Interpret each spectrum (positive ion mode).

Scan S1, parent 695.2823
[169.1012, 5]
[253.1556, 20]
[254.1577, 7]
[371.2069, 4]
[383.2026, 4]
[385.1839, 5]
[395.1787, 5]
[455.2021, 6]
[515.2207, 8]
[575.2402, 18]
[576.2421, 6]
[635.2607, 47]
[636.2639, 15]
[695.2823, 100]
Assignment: Precursor loses C2H4O2 to 635.2607, C6H12O6 to 515.2207. Formula: undetermined. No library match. Observed at 330 s.

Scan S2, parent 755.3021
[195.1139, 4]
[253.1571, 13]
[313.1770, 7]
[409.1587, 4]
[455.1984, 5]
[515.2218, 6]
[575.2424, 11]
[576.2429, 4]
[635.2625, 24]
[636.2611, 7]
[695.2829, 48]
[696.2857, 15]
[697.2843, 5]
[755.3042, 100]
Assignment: Precursor loses C2H4O2 to 695.2829, C6H12O6 to 575.2424. Formula: undetermined. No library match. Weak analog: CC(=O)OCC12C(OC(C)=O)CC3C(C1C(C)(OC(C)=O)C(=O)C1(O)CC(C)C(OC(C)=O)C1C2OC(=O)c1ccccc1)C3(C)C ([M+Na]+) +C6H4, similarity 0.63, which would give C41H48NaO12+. Observed at 333 s.

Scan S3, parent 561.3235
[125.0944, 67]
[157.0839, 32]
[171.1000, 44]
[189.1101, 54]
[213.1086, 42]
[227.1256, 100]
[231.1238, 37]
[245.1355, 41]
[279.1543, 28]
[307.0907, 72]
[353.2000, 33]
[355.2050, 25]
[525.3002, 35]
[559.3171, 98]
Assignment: Best ion formula, uncertain: C28H49O11+. This scan alone may not settle the call. Observed at 334 s.

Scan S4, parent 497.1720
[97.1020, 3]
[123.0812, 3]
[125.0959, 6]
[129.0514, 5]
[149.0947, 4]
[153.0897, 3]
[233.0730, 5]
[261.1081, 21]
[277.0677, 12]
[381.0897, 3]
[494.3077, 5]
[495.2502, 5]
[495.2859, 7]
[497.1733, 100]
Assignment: Low-mass fragments fit 97.1020 C7H13+. Formula: undetermined. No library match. Observed at 335 s.

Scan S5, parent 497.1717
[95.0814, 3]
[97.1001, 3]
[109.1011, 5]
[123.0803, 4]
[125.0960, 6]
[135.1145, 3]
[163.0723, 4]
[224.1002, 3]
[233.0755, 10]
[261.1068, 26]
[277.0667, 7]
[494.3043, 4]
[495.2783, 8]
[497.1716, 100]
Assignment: Low-mass fragments fit 97.1001 C7H13+. Formula: undetermined. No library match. Observed at 336 s.

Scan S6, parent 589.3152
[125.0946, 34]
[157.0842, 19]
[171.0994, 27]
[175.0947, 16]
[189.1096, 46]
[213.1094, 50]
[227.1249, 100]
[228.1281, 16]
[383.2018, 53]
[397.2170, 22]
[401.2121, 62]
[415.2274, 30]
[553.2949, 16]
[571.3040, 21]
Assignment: Precursor loses H2O to 571.3040, 2 H2O to 553.2949. Formula: undetermined. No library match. Observed at 337 s.

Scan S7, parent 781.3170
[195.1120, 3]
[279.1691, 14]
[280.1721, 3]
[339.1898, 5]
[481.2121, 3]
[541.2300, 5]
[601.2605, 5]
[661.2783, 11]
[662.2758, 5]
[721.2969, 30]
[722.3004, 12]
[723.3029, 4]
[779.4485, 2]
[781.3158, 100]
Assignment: Precursor loses C2H4O2 to 721.2969, C6H12O6 to 601.2605. Formula: undetermined. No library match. Observed at 343 s.

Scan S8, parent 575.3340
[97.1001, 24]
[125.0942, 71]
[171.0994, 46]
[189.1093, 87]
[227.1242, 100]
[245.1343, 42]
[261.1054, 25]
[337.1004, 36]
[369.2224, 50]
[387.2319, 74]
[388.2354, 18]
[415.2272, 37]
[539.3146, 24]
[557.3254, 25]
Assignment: Precursor loses H2O to 557.3254, 2 H2O to 539.3146. Low-mass fragments fit 97.1001 C7H13+. Formula: undetermined. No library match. Observed at 344 s.

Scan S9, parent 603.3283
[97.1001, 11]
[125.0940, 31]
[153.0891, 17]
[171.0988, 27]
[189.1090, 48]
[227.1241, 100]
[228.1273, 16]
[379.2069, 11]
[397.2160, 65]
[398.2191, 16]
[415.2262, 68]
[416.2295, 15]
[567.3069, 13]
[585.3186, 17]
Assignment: Best ion formula, uncertain: C30H49O12+. The selected precursor is its M+2 isotope peak. Observed at 349 s.

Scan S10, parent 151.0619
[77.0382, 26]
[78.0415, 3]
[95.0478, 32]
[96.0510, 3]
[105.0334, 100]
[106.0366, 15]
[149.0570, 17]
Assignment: Ion C6H7N4O+, likely [M+H]+ of C6H6N4O; structure open. This scan alone may not settle the call. Observed at 362 s.

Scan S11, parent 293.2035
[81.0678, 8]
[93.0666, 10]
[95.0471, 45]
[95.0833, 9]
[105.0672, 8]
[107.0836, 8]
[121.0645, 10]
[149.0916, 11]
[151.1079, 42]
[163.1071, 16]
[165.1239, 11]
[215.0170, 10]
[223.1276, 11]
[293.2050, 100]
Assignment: Low-mass fragments fit 163.1071 C6H15N2O3+. Formula: undetermined. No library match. Observed at 375 s.

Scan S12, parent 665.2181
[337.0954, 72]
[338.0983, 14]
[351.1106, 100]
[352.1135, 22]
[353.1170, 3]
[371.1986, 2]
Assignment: Tentative formulas, best first: C42H33O8+, score 0.15. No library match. Observed at 382 s.

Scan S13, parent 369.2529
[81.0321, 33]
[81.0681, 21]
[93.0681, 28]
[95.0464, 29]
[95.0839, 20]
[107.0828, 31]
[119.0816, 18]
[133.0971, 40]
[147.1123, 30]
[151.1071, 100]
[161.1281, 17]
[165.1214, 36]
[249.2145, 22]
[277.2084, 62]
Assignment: Low-mass fragments fit 151.1071 C5H15N2O3+. Tentative formulas, best first: C16H38N2O5P+, score 0.18. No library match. Observed at 384 s.

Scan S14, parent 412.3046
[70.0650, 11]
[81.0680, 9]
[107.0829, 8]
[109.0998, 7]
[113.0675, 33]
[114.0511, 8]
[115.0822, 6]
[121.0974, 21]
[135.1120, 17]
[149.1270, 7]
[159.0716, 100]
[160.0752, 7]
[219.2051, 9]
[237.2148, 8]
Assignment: Low-mass fragments fit 135.1120 C5H15N2O2+, 70.0650 C4H8N+. Formula: undetermined. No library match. Observed at 385 s.

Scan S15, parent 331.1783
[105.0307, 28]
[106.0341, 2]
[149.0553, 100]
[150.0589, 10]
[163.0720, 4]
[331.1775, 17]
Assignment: Tentative formulas, best first: C15H28N2O4P+, score 0.27. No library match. Observed at 387 s.

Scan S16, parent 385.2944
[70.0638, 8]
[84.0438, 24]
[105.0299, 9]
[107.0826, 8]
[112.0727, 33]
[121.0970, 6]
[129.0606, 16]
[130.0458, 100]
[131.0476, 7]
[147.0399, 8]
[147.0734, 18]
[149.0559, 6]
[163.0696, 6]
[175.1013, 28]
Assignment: Low-mass fragments fit 70.0638 C4H8N+. Formula: undetermined. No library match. Observed at 387 s.

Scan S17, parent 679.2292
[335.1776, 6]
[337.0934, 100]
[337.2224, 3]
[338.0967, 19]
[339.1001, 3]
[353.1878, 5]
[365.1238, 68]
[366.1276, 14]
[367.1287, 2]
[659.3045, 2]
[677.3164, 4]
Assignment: Tentative formulas, best first: C32H39O16+, score 0.29. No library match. Observed at 394 s.

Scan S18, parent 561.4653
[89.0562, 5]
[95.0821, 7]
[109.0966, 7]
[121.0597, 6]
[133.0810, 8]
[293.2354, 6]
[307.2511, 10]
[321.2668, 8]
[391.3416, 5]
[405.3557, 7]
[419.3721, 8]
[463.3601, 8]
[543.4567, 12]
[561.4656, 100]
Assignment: Precursor loses H2O to 543.4567. Formula: undetermined. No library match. Observed at 412 s.

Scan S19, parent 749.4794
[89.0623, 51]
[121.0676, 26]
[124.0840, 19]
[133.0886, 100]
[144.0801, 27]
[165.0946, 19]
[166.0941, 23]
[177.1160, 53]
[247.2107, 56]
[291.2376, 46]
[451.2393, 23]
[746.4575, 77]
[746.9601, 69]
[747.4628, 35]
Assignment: Formula: undetermined. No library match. Observed at 418 s.

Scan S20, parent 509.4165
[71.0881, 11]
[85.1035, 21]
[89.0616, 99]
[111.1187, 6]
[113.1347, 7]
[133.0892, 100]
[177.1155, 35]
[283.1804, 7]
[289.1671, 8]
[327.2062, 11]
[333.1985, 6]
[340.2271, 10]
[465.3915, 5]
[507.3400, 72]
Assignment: Low-mass fragments fit 113.1347 C8H17+, 111.1187 C8H15+, 89.0616 C4H9O2+. Formula: undetermined. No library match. Observed at 438 s.

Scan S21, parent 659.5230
[85.1025, 10] C6H13+
[89.0617, 48]
[113.1346, 10] C8H17+
[127.1495, 9] C9H19+
[133.0878, 100]
[177.1144, 51]
[183.2135, 8] C13H27+
[221.1414, 13] C10H21O5+
[271.2669, 8] C17H35O2+
[315.2931, 8] C19H39O3+
[459.2867, 13]
[641.4917, 28]
[642.4963, 13]
[659.5240, 12] C39H72NaO6+ (precursor)
Assignment: Best ion formula, uncertain: C39H72NaO6+. This spectrum alone may not be enough to confirm it. Observed at 441 s.

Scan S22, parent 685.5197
[85.1024, 14] C6H13+
[87.0459, 8] C4H7O2+
[89.0613, 61] C4H9O2+
[113.1341, 10] C8H17+
[117.0923, 13] C6H13O2+
[127.1497, 9] C9H19+
[133.0879, 100] C6H13O3+
[134.0902, 9]
[177.1150, 55] C8H17O4+
[178.1167, 7]
[183.2137, 18] C13H27+
[221.1411, 13] C10H21O5+
[355.2858, 15] C21H39O4+
[450.2853, 8]
Assignment: Ion C35H73O12+, likely [M+H]+ of C35H72O12; structure open. Likely class: Organooxygen compounds. Observed at 442 s.
Possible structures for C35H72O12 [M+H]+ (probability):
- CCCCCCCCCCCCCOCCOCCOCCOCCOCCOCCOCCOCCOCCOCCOCCO (0.42)
- CC(C)CCCCCCCCCCOCCOCCOCCOCCOCCOCCOCCOCCOCCOCCOCCO (0.05)
- not listed (0.53)

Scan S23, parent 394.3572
[71.0867, 22] C5H11+
[85.1022, 42] C6H13+
[89.0615, 100]
[107.0856, 14] C8H11+
[127.1516, 13]
[133.0873, 83]
[147.0387, 12]
[151.0983, 29] C6H15O4+
[157.1056, 11]
[177.1158, 23]
[195.1241, 84] C8H19O5+
[196.1289, 10]
[230.1563, 13]
[377.3314, 24] C21H45O5+ (loss of NH3)
Assignment: [M+NH4]+ of C21H44O5; a weak lead is 2-[2-[2-(2-tridecoxyethoxy)ethoxy]ethoxy]ethanol, CCCCCCCCCCCCCOCCOCCOCCOCCO or something close to it. Likely class: Organooxygen compounds. Observed at 445 s.
Possible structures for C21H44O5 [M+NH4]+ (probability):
- 2-[2-[2-(2-tridecoxyethoxy)ethoxy]ethoxy]ethanol, CCCCCCCCCCCCCOCCOCCOCCOCCO (0.60)
- not listed (0.40)

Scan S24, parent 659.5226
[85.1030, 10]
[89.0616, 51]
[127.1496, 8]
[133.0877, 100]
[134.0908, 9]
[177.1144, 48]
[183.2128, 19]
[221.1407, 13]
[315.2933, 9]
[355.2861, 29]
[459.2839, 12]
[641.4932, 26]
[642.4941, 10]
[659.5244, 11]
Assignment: Low-mass fragments fit 127.1496 C9H19+, 89.0616 C4H9O2+, 85.1030 C6H13+. Formula: undetermined. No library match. Observed at 447 s.

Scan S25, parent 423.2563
[134.9860, 10] C3H4O4P+
[152.9969, 39] C3H6O5P+
[162.9813, 31] C4H4O5P+
[180.9921, 100] C4H6O6P+
[181.9956, 4]
[199.0027, 15]
[237.0555, 5] C8H14O6P+
Assignment: Tentatively dibutyl 2-dibutoxyphosphorylbutanedioate, CCCCOC(=O)CC(C(=O)OCCCC)P(=O)(OCCCC)OCCCC (C20H39O7P, [M+H]+). This scan alone may not settle the call. Observed at 448 s.
Possible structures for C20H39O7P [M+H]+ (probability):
- dibutyl 2-dibutoxyphosphorylbutanedioate, CCCCOC(=O)CC(C(=O)OCCCC)P(=O)(OCCCC)OCCCC (0.51)
- not listed (0.49)

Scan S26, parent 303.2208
[71.0149, 19] C3H3O2+
[89.0253, 100] C3H5O3+
[90.0290, 3]
[99.0098, 5] C4H3O3+
[107.0342, 2]
[145.0881, 13] C7H13O3+
[146.0920, 3]
[155.0739, 3]
[173.0844, 3]
[205.0172, 3]
[293.0690, 4]
Assignment: Ion C16H31O5+, likely [M+H]+ of C16H30O5; structure open. This scan alone may not settle the call. Observed at 448 s.
Possible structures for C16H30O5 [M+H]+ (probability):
- dibutyl 2-butoxybutanedioate, CCCCOC(=O)CC(OCCCC)C(=O)OCCCC (0.47)
- bis(2-methylpropyl) 2-(2-methylpropoxy)butanedioate, CC(C)COC(=O)CC(OCC(C)C)C(=O)OCC(C)C (0.08)
- not listed (0.45)

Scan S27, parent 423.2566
[134.9861, 13] C3H4O4P+
[152.9969, 45] C3H6O5P+
[162.9814, 36] C4H4O5P+
[180.9921, 100] C4H6O6P+
[181.9955, 4]
[199.0030, 14]
[237.0558, 4] C8H14O6P+
Assignment: Tentatively dibutyl 2-dibutoxyphosphorylbutanedioate, CCCCOC(=O)CC(C(=O)OCCCC)P(=O)(OCCCC)OCCCC (C20H39O7P, [M+H]+). This scan alone may not settle the call. Observed at 449 s.
Possible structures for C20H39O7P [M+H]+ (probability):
- dibutyl 2-dibutoxyphosphorylbutanedioate, CCCCOC(=O)CC(C(=O)OCCCC)P(=O)(OCCCC)OCCCC (0.52)
- not listed (0.48)

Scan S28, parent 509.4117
[71.0882, 7]
[85.1027, 17] C6H13+
[89.0617, 67]
[127.1499, 6] C9H19+
[133.0880, 72]
[134.0908, 5]
[177.1143, 26]
[183.2136, 6] C13H27+
[296.1968, 100]
[296.6992, 30]
[297.1995, 8]
[327.2063, 9] C14H31O8+
[441.1669, 6]
[507.3196, 9]
Assignment: Ion C27H57O8+, likely [M+H]+ of C27H56O8; structure open. This scan alone may not settle the call. Observed at 450 s.
Possible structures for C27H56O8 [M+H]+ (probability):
- CCCCCCCCCCCCCOCCOCCOCCOCCOCCOCCOCCO (0.09)
- CC(C)CCCCCCCCCCOCCOCCOCCOCCOCCOCCOCCO (0.07)
- not listed (0.84)

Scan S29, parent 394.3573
[71.0872, 14] C5H11+
[83.0883, 7]
[85.1037, 40]
[89.0615, 100]
[90.0656, 7]
[107.0710, 6] C4H11O3+
[133.0879, 77]
[151.0974, 28] C6H15O4+
[161.0646, 6]
[177.1125, 19]
[183.2132, 6] C13H27+
[195.1244, 61] C8H19O5+
[207.0573, 6]
[377.3291, 14] C21H45O5+ (loss of NH3)
Assignment: [M+NH4]+ of C21H44O5; a weak lead is 2-[2-[2-(2-tridecoxyethoxy)ethoxy]ethoxy]ethanol, CCCCCCCCCCCCCOCCOCCOCCOCCO or something close to it. Likely class: Organooxygen compounds. This scan alone may not settle the call. Observed at 454 s.
Possible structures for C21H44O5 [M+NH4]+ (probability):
- 2-[2-[2-(2-tridecoxyethoxy)ethoxy]ethoxy]ethanol, CCCCCCCCCCCCCOCCOCCOCCOCCO (0.57)
- not listed (0.43)

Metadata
Species: Homo sapiens
MS platform: maXis
Study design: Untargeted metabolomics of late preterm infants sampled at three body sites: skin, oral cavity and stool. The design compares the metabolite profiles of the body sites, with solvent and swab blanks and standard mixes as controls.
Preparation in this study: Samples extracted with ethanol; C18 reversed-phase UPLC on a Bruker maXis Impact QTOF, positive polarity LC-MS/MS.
Method: C18 RP-UPLC maXis Impact positive mode
Clinical group: healthy late preterm infant
Material: oral cavity swab
